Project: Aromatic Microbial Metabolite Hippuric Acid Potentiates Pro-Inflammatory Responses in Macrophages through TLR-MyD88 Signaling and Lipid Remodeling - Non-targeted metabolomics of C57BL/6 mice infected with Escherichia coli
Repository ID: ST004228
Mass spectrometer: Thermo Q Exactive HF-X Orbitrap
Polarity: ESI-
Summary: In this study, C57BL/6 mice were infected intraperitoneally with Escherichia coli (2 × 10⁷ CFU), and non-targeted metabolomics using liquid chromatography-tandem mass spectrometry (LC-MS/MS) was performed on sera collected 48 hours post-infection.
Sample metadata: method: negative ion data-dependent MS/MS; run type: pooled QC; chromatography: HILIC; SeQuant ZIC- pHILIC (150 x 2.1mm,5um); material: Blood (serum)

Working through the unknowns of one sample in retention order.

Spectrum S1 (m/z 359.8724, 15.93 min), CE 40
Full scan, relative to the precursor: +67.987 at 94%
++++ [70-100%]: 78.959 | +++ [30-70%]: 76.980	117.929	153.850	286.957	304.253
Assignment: Reads as inorganic or metal-containing ion.

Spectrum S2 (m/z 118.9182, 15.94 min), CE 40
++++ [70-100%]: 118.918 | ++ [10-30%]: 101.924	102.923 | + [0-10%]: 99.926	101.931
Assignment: Reads as inorganic or metal-containing ion.

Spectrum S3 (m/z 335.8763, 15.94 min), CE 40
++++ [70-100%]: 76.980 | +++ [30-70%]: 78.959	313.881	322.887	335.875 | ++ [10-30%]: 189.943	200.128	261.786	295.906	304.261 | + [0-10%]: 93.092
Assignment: Reads as inorganic or metal-containing ion.

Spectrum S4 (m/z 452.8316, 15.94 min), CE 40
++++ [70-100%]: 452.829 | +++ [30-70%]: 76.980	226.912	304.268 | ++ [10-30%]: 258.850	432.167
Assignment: Reads as inorganic or metal-containing ion.

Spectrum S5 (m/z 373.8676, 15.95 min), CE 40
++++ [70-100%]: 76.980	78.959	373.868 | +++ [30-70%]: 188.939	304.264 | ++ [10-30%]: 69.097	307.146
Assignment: Reads as inorganic or metal-containing ion.

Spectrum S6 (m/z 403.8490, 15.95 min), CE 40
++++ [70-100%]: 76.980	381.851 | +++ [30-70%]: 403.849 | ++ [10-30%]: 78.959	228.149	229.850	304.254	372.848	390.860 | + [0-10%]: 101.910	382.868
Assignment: Reads as inorganic or metal-containing ion.

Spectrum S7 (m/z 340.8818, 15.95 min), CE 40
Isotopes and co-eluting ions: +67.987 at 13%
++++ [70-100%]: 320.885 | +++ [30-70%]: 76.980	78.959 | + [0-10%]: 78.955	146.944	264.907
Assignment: Reads as inorganic or metal-containing ion.

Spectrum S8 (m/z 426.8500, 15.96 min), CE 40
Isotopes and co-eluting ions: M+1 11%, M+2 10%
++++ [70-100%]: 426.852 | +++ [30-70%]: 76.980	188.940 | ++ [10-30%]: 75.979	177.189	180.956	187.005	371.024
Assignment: Reads as inorganic or metal-containing ion.
